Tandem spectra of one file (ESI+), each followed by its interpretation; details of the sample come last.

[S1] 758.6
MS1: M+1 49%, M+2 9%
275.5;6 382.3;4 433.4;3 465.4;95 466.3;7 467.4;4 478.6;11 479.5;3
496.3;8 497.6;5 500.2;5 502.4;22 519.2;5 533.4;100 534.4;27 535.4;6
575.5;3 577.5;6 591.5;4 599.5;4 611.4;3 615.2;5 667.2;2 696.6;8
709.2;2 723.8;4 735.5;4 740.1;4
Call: Tentative composition C42H81NO8P+. This spectrum alone may not be enough to confirm it. Estimated probability 0.76. tR 2699 s. Collision energy 35.

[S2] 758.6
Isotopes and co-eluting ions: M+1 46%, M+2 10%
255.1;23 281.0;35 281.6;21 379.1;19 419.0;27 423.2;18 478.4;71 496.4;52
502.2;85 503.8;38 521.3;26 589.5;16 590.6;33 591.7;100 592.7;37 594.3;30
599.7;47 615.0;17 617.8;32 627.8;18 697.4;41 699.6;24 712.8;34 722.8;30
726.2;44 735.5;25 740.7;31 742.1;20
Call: Tentative composition C42H81NO8P+. This spectrum alone may not be enough to confirm it. tR 2738 s. Collision energy 35.

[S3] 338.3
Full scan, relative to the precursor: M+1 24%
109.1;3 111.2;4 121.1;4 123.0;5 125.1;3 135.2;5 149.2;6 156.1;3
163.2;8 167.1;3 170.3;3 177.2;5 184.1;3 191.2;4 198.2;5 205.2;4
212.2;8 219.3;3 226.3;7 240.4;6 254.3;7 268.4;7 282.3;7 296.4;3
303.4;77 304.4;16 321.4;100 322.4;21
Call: Tentative composition C22H44NO+. This spectrum alone may not be enough to confirm it. tR 2765 s. Collision energy 35.

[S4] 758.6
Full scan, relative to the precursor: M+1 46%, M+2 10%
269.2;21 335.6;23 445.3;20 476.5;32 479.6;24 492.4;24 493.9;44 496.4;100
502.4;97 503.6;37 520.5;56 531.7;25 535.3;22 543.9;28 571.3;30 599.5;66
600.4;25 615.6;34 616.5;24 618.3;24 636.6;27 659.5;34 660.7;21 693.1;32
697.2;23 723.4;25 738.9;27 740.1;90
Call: Tentative composition C42H81NO8P+. This spectrum alone may not be enough to confirm it. tR 2823 s. Collision energy 35.

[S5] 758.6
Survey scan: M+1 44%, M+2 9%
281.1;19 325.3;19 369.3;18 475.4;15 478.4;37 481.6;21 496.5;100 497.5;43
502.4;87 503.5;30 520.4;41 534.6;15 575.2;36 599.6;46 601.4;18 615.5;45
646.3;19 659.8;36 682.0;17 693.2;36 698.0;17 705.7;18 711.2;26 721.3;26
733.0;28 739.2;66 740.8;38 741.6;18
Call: Tentative composition C42H81NO8P+. This spectrum alone may not be enough to confirm it. tR 2882 s. Collision energy 35.

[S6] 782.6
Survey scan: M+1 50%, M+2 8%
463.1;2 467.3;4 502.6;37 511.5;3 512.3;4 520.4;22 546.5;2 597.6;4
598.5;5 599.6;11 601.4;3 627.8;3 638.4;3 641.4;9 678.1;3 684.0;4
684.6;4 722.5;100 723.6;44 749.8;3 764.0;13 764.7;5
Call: Tentative composition C44H81NO8P+. This spectrum alone may not be enough to confirm it. tR 2966 s. Collision energy 35.

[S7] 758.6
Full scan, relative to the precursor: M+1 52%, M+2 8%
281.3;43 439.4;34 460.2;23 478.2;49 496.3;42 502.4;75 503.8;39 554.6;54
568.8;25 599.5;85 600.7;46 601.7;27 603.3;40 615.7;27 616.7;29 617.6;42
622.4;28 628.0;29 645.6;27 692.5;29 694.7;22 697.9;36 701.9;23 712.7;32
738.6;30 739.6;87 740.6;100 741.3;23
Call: Tentative composition C42H81NO8P+. This spectrum alone may not be enough to confirm it. tR 2981 s. Collision energy 35.

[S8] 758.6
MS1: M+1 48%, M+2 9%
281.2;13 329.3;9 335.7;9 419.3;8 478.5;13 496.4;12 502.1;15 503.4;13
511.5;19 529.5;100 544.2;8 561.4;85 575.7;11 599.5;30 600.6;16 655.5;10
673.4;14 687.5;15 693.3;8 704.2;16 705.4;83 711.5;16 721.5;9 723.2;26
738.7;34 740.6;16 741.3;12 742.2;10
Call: Tentative composition C42H81NO8P+. This spectrum alone may not be enough to confirm it. Estimated probability 0.66. tR 3028 s. Collision energy 35.

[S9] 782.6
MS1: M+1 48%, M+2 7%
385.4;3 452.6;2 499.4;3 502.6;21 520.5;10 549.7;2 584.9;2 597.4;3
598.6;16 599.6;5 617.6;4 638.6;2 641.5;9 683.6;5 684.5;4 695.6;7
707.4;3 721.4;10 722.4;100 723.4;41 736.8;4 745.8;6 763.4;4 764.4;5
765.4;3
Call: Tentative composition C44H81NO8P+. This spectrum alone may not be enough to confirm it. tR 3037 s. Collision energy 35.

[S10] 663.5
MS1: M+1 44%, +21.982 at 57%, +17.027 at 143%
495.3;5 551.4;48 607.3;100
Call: Tentative composition C42H64O4P+. This spectrum alone may not be enough to confirm it. tR 3064 s. Collision energy 35.

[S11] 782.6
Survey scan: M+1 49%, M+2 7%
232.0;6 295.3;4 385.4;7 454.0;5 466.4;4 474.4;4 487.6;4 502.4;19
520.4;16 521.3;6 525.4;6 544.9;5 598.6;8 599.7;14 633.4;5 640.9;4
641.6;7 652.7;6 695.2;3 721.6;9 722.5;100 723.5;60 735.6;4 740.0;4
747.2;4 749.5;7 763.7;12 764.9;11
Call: Tentative composition C44H81NO8P+. This spectrum alone may not be enough to confirm it. tR 3082 s. Collision energy 35.

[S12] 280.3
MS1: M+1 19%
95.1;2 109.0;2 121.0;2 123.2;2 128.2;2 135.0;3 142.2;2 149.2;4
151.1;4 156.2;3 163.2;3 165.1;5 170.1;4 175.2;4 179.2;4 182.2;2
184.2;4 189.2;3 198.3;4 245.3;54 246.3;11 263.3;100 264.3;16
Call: Tentative composition C18H34NO+. This spectrum alone may not be enough to confirm it. Estimated probability 0.70. tR 3091 s. Collision energy 35.

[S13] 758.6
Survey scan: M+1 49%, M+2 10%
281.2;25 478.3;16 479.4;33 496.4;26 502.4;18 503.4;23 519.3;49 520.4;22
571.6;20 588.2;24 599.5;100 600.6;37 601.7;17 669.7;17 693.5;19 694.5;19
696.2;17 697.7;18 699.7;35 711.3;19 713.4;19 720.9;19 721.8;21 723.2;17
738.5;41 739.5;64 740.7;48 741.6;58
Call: Tentative composition C42H81NO8P+. This spectrum alone may not be enough to confirm it. tR 3108 s. Collision energy 35.

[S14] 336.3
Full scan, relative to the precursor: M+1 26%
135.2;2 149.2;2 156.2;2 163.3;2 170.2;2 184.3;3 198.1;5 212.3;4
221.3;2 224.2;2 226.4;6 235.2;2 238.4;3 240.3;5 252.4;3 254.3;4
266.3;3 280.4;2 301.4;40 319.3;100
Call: Tentative composition C22H42NO+. This spectrum alone may not be enough to confirm it. tR 3118 s. Collision energy 35.

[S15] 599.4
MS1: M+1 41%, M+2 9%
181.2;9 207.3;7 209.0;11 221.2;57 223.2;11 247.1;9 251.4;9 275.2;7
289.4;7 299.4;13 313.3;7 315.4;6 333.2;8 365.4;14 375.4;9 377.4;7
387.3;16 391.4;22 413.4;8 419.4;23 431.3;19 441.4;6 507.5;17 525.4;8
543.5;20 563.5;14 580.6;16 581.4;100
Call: Tentative composition C40H55O4+. This spectrum alone may not be enough to confirm it. tR 3201 s. Collision energy 35.

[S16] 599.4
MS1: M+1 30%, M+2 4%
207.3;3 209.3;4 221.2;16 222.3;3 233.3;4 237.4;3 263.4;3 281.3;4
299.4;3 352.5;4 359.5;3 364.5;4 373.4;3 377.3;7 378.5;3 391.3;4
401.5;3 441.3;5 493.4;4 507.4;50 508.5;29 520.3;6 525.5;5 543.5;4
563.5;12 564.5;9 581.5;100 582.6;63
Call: Tentative composition C40H55O4+. This spectrum alone may not be enough to confirm it. tR 3248 s. Collision energy 35.

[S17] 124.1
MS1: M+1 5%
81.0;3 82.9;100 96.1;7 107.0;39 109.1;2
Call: Tentative composition C6H10N3+. This spectrum alone may not be enough to confirm it. tR 3275 s. Collision energy 35.

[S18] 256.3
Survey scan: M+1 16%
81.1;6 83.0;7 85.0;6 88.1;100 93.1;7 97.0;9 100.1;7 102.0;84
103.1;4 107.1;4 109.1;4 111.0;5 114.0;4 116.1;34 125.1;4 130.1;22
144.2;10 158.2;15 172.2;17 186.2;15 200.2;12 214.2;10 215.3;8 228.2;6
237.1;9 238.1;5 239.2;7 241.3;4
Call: Tentative composition C16H34NO+. This spectrum alone may not be enough to confirm it. tR 3281 s. Collision energy 35.

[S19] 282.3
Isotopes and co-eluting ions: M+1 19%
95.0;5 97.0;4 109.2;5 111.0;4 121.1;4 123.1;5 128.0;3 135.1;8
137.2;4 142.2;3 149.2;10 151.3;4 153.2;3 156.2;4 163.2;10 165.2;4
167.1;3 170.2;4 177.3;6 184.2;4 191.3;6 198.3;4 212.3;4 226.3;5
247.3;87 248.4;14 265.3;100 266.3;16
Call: Tentative composition C18H36NO+. This spectrum alone may not be enough to confirm it. tR 3311 s. Collision energy 35.

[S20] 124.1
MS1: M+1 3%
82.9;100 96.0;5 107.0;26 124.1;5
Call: Tentative composition C6H10N3+. This spectrum alone may not be enough to confirm it. tR 3341 s. Collision energy 35.

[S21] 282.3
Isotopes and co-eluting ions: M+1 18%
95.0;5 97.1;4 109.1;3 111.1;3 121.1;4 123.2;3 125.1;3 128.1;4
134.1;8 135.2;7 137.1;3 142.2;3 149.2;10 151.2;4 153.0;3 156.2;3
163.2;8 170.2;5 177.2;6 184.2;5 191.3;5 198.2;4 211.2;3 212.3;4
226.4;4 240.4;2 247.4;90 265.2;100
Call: Tentative composition C18H36NO+. This spectrum alone may not be enough to confirm it. tR 3361 s. Collision energy 35.

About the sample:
Listed for the study as a whole: Medicago truncatula, blank sample
MS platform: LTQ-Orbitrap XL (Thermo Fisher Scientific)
Run details: organism: Medicago truncatula; cultivar: Jemalong A17; tissue: shoot
Study: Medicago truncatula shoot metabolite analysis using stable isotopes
